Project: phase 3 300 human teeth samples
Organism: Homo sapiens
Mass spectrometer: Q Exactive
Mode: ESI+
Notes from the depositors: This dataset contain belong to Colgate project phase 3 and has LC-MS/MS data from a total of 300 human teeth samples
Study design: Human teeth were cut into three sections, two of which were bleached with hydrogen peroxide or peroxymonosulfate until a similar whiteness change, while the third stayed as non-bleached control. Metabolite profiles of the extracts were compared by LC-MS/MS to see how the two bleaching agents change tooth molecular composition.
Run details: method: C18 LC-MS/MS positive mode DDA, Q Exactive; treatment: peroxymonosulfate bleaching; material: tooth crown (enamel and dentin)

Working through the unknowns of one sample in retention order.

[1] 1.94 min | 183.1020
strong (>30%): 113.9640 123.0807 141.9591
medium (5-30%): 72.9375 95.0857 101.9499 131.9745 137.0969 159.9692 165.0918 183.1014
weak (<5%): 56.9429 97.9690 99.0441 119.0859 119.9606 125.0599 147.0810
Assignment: Likely formula C10H14O3 ([M+H]+, ion C10H15O3+). Much of the strong signal is not assigned to this ion.

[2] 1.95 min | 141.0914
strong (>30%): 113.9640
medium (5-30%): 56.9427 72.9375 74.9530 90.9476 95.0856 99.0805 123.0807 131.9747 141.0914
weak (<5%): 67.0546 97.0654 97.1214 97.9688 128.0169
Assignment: Likely formula C8H12O2 ([M+H]+, ion C8H13O2+). Much of the strong signal is not assigned to this ion.

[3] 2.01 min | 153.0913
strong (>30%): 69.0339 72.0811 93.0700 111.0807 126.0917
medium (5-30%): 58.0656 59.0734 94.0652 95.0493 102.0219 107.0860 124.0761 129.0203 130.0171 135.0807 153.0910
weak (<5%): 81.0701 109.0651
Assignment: Ion formula C9H13O2+; adduct and structure open.

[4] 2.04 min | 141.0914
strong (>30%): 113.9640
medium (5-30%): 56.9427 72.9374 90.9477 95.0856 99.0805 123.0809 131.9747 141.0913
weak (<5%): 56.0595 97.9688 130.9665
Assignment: Likely formula C8H12O2 ([M+H]+, ion C8H13O2+). Much of the strong signal is not assigned to this ion.

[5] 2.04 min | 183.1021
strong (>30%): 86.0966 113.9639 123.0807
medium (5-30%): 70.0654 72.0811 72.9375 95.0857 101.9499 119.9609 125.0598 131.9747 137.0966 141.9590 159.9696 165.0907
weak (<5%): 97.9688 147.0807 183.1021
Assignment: Small ions: 137.0966 C9H13O+, 125.0598 C7H9O2+, 95.0857 C7H11+, 72.0811 C4H10N+. Formula: undetermined. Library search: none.

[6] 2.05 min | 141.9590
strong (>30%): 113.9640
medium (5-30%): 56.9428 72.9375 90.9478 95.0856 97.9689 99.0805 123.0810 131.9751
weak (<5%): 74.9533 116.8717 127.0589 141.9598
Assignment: Likely iron adduct ion: FeC3H4NO2+.

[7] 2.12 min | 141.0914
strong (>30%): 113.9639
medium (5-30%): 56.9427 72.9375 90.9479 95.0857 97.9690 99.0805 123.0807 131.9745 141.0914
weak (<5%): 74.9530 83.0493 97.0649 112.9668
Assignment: Likely formula C8H12O2 ([M+H]+, ion C8H13O2+). Much of the strong signal is not assigned to this ion.

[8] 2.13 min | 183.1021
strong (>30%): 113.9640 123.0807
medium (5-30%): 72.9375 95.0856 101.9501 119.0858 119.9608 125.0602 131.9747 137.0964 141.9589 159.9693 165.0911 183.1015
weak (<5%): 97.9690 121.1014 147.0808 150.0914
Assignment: Likely formula C10H14O3 ([M+H]+, ion C10H15O3+). Much of the strong signal is not assigned to this ion.

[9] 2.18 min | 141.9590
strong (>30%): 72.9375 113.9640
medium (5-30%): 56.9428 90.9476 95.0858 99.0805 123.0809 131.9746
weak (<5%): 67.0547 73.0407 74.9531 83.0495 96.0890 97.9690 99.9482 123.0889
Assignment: Likely iron adduct ion: FeC3H4NO2+.

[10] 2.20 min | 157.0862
strong (>30%): 97.0650 [C6H9O+ (loss of C2H4O2)] 99.0443 [C5H7O2+ (loss of C3H6O)] 106.9922 111.0806 [C7H11O+ (loss of CH2O2)] 125.0028
medium (5-30%): 57.0339 [C3H5O+] 59.0497 [C3H7O+ (loss of C5H6O2)] 69.0703 [C5H9+ (loss of C3H4O3)] 73.0651 [C4H9O+ (loss of C4H4O2)] 78.9973 83.0494 [C5H7O+ (loss of C3H6O2)] 85.0287 [C4H5O2+ (loss of C4H8O)] 91.0542 [C7H7+ (loss of CH6O3)] 93.0700 [C7H9+ (loss of CH2O2 + H2O)] 95.0857 [C7H11+ (loss of CH2O3)] 97.0077 139.0758 [C8H11O2+ (loss of H2O)] 157.0856 [precursor]
Assignment: Likely formula C8H12O3 ([M+H]+, ion C8H13O3+).
Ranked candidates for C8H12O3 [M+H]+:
6% octane-2,4,7-trione, CC(=O)CCC(=O)CC(C)=O
4% octane-2,5,6-trione, CCC(=O)C(=O)CCC(C)=O
90% not listed

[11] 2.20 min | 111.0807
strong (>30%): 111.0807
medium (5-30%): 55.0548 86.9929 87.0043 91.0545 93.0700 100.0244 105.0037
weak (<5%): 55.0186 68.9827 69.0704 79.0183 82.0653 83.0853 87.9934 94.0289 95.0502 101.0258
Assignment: Ion formula C7H11O+; adduct and structure open.

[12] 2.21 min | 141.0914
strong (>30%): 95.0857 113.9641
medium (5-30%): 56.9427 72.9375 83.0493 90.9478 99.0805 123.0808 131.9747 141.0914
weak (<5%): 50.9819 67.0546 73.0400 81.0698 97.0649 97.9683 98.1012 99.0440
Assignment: Likely formula C8H12O2 ([M+H]+, ion C8H13O2+). Much of the strong signal is not assigned to this ion.

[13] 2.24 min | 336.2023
strong (>30%): 97.0651 [C6H9O+] 101.0599 [C5H9O2+] 109.0651 [C7H9O+] 115.0756 [C6H11O2+] 123.0809 125.0601 [C7H9O2+] 169.0863 [C9H13O3+]
medium (5-30%): 59.0497 [C3H7O+] 70.0655 73.0653 [C4H9O+] 81.0700 [C6H9+] 83.0493 [C5H7O+] 95.0855 [C7H11+] 99.0443 [C5H7O2+] 111.0442 [C6H7O2+] 127.0757 [C7H11O2+] 137.0970 [C9H13O+] 139.0757 [C8H11O2+]
Assignment: Likely formula C15H26O7 ([M+NH4]+, ion C15H30NO7+).

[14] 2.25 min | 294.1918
strong (>30%): 59.0496 [C3H7O+] 70.0653 [C4H8N+] 97.0652 [C6H9O+] 99.0444 [C5H7O2+] 101.0599 [C5H9O2+] 111.0807 [C7H11O+] 113.0598 [C6H9O2+] 115.0758 [C6H11O2+] 123.0812 127.0757 [C7H11O2+] 207.0993
medium (5-30%): 112.0841 206.1705 226.2844 249.0225 249.1098 261.8344
Assignment: Ion formula probably C13H28NO6+. This ion alone may not settle the call.

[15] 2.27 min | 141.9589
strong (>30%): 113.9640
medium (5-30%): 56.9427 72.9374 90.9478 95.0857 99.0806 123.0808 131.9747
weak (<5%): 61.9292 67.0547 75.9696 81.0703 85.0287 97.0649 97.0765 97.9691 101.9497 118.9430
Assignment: Likely iron adduct ion: FeC3H4NO2+.

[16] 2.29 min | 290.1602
strong (>30%): 97.0649 [C6H9O+] 99.0441 [C5H7O2+] 101.0598 [C5H9O2+] 109.0649 [C7H9O+] 115.0756 [C6H11O2+] 123.0808 131.0707 [C6H11O3+] 169.0863 [C9H13O3+] 170.0894 211.1342 [C12H19O3+ (loss of CH5NO3)]
medium (5-30%): 59.0496 [C3H7O+] 95.0855 [C7H11+] 111.0808 [C7H11O+] 113.0599 [C6H9O2+] 127.0756 [C7H11O2+] 139.0758 [C8H11O2+] 175.1123 [C12H15O+] 193.1228 [C12H17O2+ (loss of CH7NO4)]
Assignment: Likely formula C13H20O6 ([M+NH4]+, ion C13H24NO6+).

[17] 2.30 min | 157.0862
strong (>30%): 97.0650 [C6H9O+ (loss of C2H4O2)] 99.0442 [C5H7O2+ (loss of C3H6O)] 106.9922
medium (5-30%): 55.0548 [C4H7+] 57.0341 [C3H5O+] 69.0702 [C5H9+ (loss of C3H4O3)] 73.0652 [C4H9O+ (loss of C4H4O2)] 75.0443 [C3H7O2+ (loss of C5H6O)] 79.0545 [C6H7+ (loss of C2H6O3)] 85.0283 [C4H5O2+ (loss of C4H8O)] 93.0699 [C7H9+ (loss of CH2O2 + H2O)] 95.0854 [C7H11+ (loss of CH2O3)] 97.0081 111.0806 [C7H11O+ (loss of CH2O2)] 111.9684 125.0029 125.0601 [C7H9O2+ (loss of CH4O)] 139.0757 [C8H11O2+ (loss of H2O)]
Assignment: Likely formula C8H12O3 ([M+H]+, ion C8H13O3+).
Ranked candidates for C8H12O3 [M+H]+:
6% octane-2,4,7-trione, CC(=O)CCC(=O)CC(C)=O
4% octane-2,5,6-trione, CCC(=O)C(=O)CCC(C)=O
90% not listed

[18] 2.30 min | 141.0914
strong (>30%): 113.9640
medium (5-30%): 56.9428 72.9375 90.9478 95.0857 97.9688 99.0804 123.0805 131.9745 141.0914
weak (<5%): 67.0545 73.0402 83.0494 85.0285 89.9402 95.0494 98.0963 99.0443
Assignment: Likely formula C8H12O2 ([M+H]+, ion C8H13O2+). Much of the strong signal is not assigned to this ion.

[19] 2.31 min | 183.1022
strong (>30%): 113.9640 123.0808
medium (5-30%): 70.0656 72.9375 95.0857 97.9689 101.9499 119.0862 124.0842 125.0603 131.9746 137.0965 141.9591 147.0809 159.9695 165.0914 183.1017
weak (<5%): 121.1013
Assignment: Precursor loses H2O to 165.0914, CH2O2 to 137.0965. Small ions: 137.0965 C9H13O+, 125.0603 C7H9O2+, 119.0862 C9H11+, 95.0857 C7H11+. Formula: undetermined. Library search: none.

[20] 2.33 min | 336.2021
strong (>30%): 97.0650 [C6H9O+] 101.0600 [C5H9O2+] 109.0651 [C7H9O+] 115.0757 [C6H11O2+] 123.0808 125.0600 [C7H9O2+] 169.0863 [C9H13O3+]
medium (5-30%): 59.0497 [C3H7O+] 70.0655 95.0858 [C7H11+] 99.0442 [C5H7O2+] 111.0444 [C6H7O2+] 127.0756 [C7H11O2+] 137.0962 [C9H13O+] 139.0758 [C8H11O2+] 240.1707 280.2026 281.1979
Assignment: Likely formula C15H26O7 ([M+NH4]+, ion C15H30NO7+).

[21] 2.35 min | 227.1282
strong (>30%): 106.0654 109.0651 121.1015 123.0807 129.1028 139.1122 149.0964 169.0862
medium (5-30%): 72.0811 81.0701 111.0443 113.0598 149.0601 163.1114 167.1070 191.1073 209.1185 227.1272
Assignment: Precursor loses 2 H2O to 191.1073, C2H4O2 to 167.1070, CH2O2 + H2O to 163.1114, C6H10O4 to 81.0701. Small ions: 149.0964 C10H13O+, 139.1122 C9H15O+, 121.1015 C9H13+, 113.0598 C6H9O2+, 111.0443 C6H7O2+, 109.0651 C7H9O+, 106.0654 C7H8N+, 81.0701 C6H9+, 72.0811 C4H10N+. Formula: undetermined. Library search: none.

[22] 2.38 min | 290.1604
strong (>30%): 59.0497 [C3H7O+] 97.0650 [C6H9O+] 101.0602 [C5H9O2+] 109.0651 [C7H9O+] 111.0807 [C7H11O+] 115.0757 [C6H11O2+] 123.0808 131.0708 [C6H11O3+] 169.0862 [C9H13O3+] 170.0896
medium (5-30%): 95.0855 [C7H11+] 99.0442 [C5H7O2+] 113.0598 [C6H9O2+] 121.1016 [C9H13+] 127.0757 [C7H11O2+] 153.0914 [C9H13O2+] 193.1230 [C12H17O2+ (loss of CH7NO4)] 211.1334 [C12H19O3+ (loss of CH5NO3)]
Assignment: Likely formula C13H20O6 ([M+NH4]+, ion C13H24NO6+).

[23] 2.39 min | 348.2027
strong (>30%): 109.0651 [C7H9O+] 169.0862 [C9H13O3+]
medium (5-30%): 97.0648 [C6H9O+] 101.0601 [C5H9O2+] 111.0441 [C6H7O2+] 123.0808 127.0757 [C7H11O2+] 141.0911 [C8H13O2+] 170.0894
weak (<5%): 70.0655 74.0967 88.0760 93.0702 115.0761 129.0551 139.0759 167.0706 267.1595 [C15H23O4+ (loss of CH7NO3)]
Assignment: Likely formula C16H26O7 ([M+NH4]+, ion C16H30NO7+).

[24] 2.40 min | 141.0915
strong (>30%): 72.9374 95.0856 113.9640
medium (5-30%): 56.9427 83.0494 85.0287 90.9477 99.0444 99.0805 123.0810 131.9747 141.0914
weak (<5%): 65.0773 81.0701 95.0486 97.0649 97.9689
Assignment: Likely formula C8H12O2 ([M+H]+, ion C8H13O2+). Much of the strong signal is not assigned to this ion.

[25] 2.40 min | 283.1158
strong (>30%): 123.0806 209.0789 [C9H14NaO4+ (loss of C3H6O2)] 283.1154 [precursor]
medium (5-30%): 61.9292 70.0655 97.0648 [C6H9O+] 109.0645 [C7H9O+] 115.0757 [C6H11O2+] 124.0872 125.0905 139.0747 [C8H11O2+] 151.8085 152.8106 153.1731 163.0752 [C10H11O2+] 206.0395 207.0435 265.1419
Assignment: Likely formula C12H20O6 ([M+Na]+, ion C12H20NaO6+). This scan alone may not settle the call.
